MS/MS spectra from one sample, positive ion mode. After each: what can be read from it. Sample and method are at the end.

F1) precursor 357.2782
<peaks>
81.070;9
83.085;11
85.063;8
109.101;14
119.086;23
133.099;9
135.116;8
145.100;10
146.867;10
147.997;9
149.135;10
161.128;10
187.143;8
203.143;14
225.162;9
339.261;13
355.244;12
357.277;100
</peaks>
Best ion formula, uncertain: C24H37O2+. Retention time: 9.9 min.

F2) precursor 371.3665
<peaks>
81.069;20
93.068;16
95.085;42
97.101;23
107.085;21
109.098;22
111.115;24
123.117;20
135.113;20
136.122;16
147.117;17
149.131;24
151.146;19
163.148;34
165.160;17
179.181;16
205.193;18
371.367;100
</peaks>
Composition C27H47+; not identified further. Retention time: 9.4 min.

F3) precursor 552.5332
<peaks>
254.284;4
266.284;15 [C18H36N+]
267.287;5
268.262;15 [C17H34NO+]
284.295;30 [C18H38NO+]
285.298;6
302.305;14 [C18H40NO2+]
516.511;6 [C35H66NO+ loss of 2 H2O]
534.525;100 [C35H68NO2+ loss of H2O]
535.526;31
536.529;5
550.440;6
552.534;49 [C35H70NO3+ (precursor)]
</peaks>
A weak lead: Cer 35:1;O2, C35H69NO3, [M+H]+. (p = 0.62). Retention time: 9.3 min.

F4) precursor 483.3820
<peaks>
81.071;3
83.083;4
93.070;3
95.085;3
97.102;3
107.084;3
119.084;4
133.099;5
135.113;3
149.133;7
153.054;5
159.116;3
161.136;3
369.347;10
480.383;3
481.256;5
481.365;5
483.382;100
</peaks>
Best ion formula, uncertain: C32H51O3+. A better scan would help confirm this. Retention time: 9.3 min.

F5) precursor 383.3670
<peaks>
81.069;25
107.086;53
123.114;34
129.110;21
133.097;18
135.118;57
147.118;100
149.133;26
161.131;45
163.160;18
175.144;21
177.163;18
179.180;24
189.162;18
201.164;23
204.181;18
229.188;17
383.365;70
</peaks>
Best ion formula, uncertain: C28H47+. Retention time: 9.4 min.

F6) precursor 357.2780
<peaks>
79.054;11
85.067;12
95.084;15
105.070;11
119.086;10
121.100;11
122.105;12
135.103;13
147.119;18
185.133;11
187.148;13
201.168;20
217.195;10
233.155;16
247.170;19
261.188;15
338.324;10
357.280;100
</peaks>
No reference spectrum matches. No confident formula. Fragments with one fitting formula: 105.070 C8H9+, 79.054 C6H7+. Retention time: 9.2 min.

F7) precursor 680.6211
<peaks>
120.081;4
121.100;4
245.225;9 [C18H29+]
250.252;9 [C17H32N+]
262.254;12
263.252;5
280.263;24 [C18H34NO+]
281.263;7
298.272;18 [C18H36NO2+]
319.336;4
424.374;10
644.597;21 [C42H78NO3+ loss of 2 H2O]
645.611;5
662.540;4
662.605;100 [C42H80NO4+ loss of H2O]
663.611;62
664.607;9
680.618;67 [C42H82NO5+ (precursor)]
</peaks>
A weak lead: Cer 42:2;O4, C42H81NO5, [M+H]+. (p = 0.60). Retention time: 9.5 min.

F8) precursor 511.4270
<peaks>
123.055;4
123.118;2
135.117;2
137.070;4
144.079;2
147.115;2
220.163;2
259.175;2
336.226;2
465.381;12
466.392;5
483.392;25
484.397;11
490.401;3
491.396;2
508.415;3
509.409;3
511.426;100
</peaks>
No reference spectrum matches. No confident formula. Fragments with one fitting formula: 137.070 C7H9N2O+, 135.117 C10H15+, 123.055 C6H7N2O+. Retention time: 9.1 min.

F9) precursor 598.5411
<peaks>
81.071;6
83.087;4
95.088;7
109.100;4
121.101;5 [C9H13+]
254.285;7
266.284;36 [C18H36N+]
272.253;7
284.295;36 [C18H38NO+]
520.507;9 [C34H66NO2+ loss of C2H6O3]
521.515;4
535.529;4
538.520;100 [C34H68NO3+ loss of C2H4O2]
539.517;27
540.534;11 [C34H70NO3+ loss of C2H2O2]
580.530;23 [C36H70NO4+ loss of H2O]
581.532;6
598.533;5 [C36H72NO5+ (precursor)]
</peaks>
Probably Cer 36:1;O4, C36H71NO5, as [M+H]+. (p = 0.74). Retention time: 9.1 min.

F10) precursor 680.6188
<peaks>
83.087;6
95.085;5 [C7H11+]
133.106;6
245.220;4
250.256;3
262.251;16 [C18H32N+]
263.234;4
268.258;4
280.262;21 [C18H34NO+]
298.277;5
382.366;5 [C24H48NO2+]
424.378;11 [C26H50NO3+]
626.595;6
644.597;12 [C42H78NO3+ loss of 2 H2O]
662.608;100 [C42H80NO4+ loss of H2O]
663.610;44
664.614;5
680.616;73 [C42H82NO5+ (precursor)]
</peaks>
A weak lead: Cer 42:2;O4, C42H81NO5, [M+H]+. (p = 0.60). Retention time: 9.6 min.

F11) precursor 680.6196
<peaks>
81.069;8 [C6H9+]
90.062;4
133.101;5 [C10H13+]
168.173;4
262.253;31 [C18H32N+]
263.236;10 [C18H31O+]
264.250;5
280.262;31 [C18H34NO+]
298.274;14 [C18H36NO2+]
316.283;7 [C18H38NO3+]
382.371;9
626.586;6 [C42H76NO2+ loss of 3 H2O]
644.602;18
645.595;5
662.605;100 [C42H80NO4+ loss of H2O]
663.611;44
664.610;15
680.617;74 [C42H82NO5+ (precursor)]
</peaks>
A weak lead: Cer 42:2;O4, C42H81NO5, [M+H]+. (p = 0.60). Retention time: 9.6 min.

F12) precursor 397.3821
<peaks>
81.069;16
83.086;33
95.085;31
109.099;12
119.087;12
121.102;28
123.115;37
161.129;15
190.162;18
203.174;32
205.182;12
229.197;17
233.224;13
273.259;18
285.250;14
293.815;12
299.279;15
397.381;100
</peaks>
Best ion formula, uncertain: C29H49+. Retention time: 9.4 min.

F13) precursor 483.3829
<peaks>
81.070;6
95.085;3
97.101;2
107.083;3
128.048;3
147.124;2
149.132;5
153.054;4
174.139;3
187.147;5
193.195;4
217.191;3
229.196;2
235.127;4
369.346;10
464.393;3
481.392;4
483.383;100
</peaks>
Best ion formula, uncertain: C32H51O3+. Retention time: 9.4 min.

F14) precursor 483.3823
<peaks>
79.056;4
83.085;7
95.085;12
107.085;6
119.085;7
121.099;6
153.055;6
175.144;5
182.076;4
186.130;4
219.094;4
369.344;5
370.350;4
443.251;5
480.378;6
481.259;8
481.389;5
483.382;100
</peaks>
Best ion formula, uncertain: C32H51O3+. Retention time: 9.4 min.

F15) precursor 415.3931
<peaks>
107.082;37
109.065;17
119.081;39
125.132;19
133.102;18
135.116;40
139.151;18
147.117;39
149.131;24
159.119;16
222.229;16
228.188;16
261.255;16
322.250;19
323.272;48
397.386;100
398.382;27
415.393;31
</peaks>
Best ion formula, uncertain: C29H51O+. Some main peaks are unassigned, so the spectrum may be mixed. Retention time: 9.4 min.

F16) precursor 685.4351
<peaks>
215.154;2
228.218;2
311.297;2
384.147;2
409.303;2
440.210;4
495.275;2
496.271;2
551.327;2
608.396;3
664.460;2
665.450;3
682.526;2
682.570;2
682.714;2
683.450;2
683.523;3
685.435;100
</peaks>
Best ion formula, uncertain: C42H63NaO4P+. This ion alone may not settle the call. Retention time: 9.2 min.

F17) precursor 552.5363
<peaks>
81.069;4 [C6H9+]
95.086;7 [C7H11+]
109.101;5 [C8H13+]
119.084;5 [C9H11+]
254.284;6 [C17H36N+]
266.283;17 [C18H36N+]
268.263;22 [C17H34NO+]
269.266;6
284.293;37 [C18H38NO+]
285.301;9
302.306;9 [C18H40NO2+]
516.514;7 [C35H66NO+ loss of 2 H2O]
534.526;100
535.531;35
536.529;7
550.444;6
550.630;5
552.536;49 [C35H70NO3+ (precursor)]
</peaks>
Composition C35H70NO3+; not identified further. (p = 1.00). Retention time: 9.2 min.

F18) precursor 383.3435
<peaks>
130.064;3 [C9H8N+]
146.089;2
159.089;2
171.090;5 [C11H11N2+]
172.100;7 [C11H12N2+•]
174.114;2
185.109;4
186.115;9 [C12H14N2+•]
187.123;59 [C12H15N2+]
188.127;4
199.122;9 [C13H15N2+]
200.128;5
213.139;5
368.316;2
383.340;100 [C26H43N2+ (precursor)]
</peaks>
Best ion formula, uncertain: C26H43N2+. (p = 0.82). Retention time: 9.2 min.

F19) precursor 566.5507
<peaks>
266.284;14 [C18H36N+]
282.278;7 [C18H36NO+]
284.295;29 [C18H38NO+]
285.299;7
302.305;9 [C18H40NO2+]
530.528;5 [C36H68NO+ loss of 2 H2O]
548.539;100 [C36H70NO2+ loss of H2O]
549.543;32
550.548;4
566.550;39 [C36H72NO3+ (precursor)]
</peaks>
A weak lead: Cer 36:1;O2, C36H71NO3, [M+H]+. (p = 0.57). Retention time: 9.1 min.

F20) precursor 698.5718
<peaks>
76.039;15 [C2H6NO2+]
109.101;7 [C8H13+]
119.086;10 [C9H11+]
121.108;7
145.104;9
163.144;9
213.163;7 [C16H21+]
254.173;9
283.202;8
283.259;13
284.256;9
311.292;9
323.274;18 [C24H35+]
341.282;27 [C24H37O+]
416.313;100 [C26H42NO3+]
417.320;26
418.321;13
679.604;6
</peaks>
Ion C44H76NO5+, likely [M+H]+ of C44H75NO5; structure open. (p = 0.74). Retention time: 9.3 min.
Structure candidates for C44H75NO5 [M+H]+, most likely first: CCCCCCCCC=CCCCCCCCC(=O)OC1CCC2(C)C(CCC3C2CCC2(C)C(C(C)CCC(=O)NCC(=O)O)CCC32)C1, p=0.39 | something else, p=0.61

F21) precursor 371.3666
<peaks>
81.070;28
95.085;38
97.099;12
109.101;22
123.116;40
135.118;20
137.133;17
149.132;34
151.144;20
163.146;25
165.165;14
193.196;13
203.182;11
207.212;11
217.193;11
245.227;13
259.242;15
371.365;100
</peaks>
Composition C27H47+; not identified further. Retention time: 9.4 min.

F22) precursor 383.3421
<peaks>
130.068;2
146.096;4 [C10H12N+]
157.074;2
171.092;4
172.098;9
173.108;2
174.117;3
186.114;23 [C12H14N2+•]
187.123;66 [C12H15N2+]
188.125;9
199.122;13 [C13H15N2+]
200.128;5
201.134;3
213.135;5
368.315;7
383.342;100 [C26H43N2+ (precursor)]
</peaks>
Best ion formula, uncertain: C26H43N2+. A better scan would help confirm this. (p = 0.68). Retention time: 9.2 min.

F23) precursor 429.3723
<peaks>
95.086;4
121.065;4 [C8H9O+]
135.080;4 [C9H11O+]
136.087;4
137.095;4 [C9H13O+]
149.097;3
163.111;11 [C11H15O+]
164.082;11 [C10H12O2+•]
165.090;98 [C10H13O2+]
166.094;10
177.089;7
191.107;7
205.122;11 [C13H17O2+]
219.138;7 [C14H19O2+]
233.153;4 [C15H21O2+]
401.342;4
411.360;3
429.372;100 [C29H49O2+ (precursor)]
</peaks>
Ion C29H49O2+, likely [M+H]+ of C29H48O2; structure open. Class: Prenol lipids. (p = 0.73). Retention time: 9.0 min.
Structure candidates for C29H48O2 [M+H]+, most likely first: C=C(C)CCCC(C)CCCC(C)CCCC1(C)CCc2c(C)c(O)c(C)c(C)c2O1, p=0.30 | C=C(C)C(CCC(C)CCCC(C)C)CCC1(C)CCc2c(C)c(O)c(C)c(C)c2O1, p=0.03 | something else, p=0.67

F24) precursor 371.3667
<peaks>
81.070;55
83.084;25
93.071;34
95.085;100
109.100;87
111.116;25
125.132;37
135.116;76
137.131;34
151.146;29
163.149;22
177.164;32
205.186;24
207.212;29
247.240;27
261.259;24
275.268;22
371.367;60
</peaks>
Composition C27H47+; not identified further. A better scan would help confirm this. Retention time: 9.3 min.

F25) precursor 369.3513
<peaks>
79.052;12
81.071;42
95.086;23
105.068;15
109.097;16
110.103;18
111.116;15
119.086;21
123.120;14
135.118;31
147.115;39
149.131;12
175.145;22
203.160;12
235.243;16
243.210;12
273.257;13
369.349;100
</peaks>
Composition C27H45+; not identified further. Retention time: 9.1 min.

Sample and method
Sample origin: Homo sapiens
MS platform: maXis
Treatment: diet with more than 30 types of plants
Method: maXis QTOF LC-MS
Dataset: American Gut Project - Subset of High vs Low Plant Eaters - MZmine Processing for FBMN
